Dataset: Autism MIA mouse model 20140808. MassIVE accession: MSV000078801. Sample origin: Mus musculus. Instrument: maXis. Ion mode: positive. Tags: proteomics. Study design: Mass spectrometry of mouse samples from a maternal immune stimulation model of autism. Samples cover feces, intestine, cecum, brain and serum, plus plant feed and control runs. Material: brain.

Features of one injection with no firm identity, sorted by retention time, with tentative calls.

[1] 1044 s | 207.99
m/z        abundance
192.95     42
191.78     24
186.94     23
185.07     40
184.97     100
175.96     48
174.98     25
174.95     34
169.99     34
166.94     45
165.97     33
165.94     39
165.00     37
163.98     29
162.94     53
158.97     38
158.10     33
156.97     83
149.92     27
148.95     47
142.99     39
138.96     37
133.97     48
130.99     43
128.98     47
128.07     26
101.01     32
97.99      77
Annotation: Reads as inorganic or metal-containing ion. (p = 0.65)

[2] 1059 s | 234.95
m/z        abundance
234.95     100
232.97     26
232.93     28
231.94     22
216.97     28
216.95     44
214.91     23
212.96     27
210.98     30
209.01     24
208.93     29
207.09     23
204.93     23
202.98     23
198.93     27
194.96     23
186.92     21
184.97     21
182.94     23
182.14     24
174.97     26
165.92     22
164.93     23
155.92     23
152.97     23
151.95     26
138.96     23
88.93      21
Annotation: Reads as inorganic or metal-containing ion. (p = 0.65)

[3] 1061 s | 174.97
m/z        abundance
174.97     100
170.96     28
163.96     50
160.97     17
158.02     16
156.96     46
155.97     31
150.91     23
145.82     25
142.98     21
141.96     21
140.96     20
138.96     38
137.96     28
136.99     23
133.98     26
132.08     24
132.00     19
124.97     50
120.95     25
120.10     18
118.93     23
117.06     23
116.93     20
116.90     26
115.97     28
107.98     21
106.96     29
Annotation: Reads as inorganic or metal-containing ion. (p = 0.65)

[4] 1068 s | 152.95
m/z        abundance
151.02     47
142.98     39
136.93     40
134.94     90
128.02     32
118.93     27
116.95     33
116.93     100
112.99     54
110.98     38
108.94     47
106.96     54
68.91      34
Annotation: Reads as inorganic or metal-containing ion. (p = 0.65)

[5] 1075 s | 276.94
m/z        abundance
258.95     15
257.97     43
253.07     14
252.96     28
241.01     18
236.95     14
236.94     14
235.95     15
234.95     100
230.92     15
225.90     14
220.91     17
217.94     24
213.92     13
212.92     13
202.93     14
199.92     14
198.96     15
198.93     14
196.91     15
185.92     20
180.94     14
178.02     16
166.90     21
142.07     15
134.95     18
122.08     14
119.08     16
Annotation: Reads as inorganic or metal-containing ion. (p = 0.65)

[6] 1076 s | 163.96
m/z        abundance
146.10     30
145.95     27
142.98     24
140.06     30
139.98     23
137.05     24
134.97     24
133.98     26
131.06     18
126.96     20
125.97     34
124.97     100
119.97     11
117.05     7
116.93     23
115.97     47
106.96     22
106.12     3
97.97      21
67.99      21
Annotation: Reads as inorganic or metal-containing ion. (p = 0.65)

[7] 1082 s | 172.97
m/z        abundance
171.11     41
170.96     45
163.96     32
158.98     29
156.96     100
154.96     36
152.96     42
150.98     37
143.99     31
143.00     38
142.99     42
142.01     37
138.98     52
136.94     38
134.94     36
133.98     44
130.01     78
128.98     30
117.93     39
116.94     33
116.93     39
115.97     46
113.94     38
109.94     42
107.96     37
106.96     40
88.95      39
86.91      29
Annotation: Reads as inorganic or metal-containing ion. (p = 0.65)

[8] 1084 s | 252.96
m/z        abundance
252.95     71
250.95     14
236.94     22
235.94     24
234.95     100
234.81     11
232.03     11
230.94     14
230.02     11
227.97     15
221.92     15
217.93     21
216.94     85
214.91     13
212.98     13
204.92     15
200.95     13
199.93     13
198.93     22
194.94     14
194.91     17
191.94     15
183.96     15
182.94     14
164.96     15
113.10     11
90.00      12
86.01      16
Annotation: Reads as inorganic or metal-containing ion. (p = 0.65)
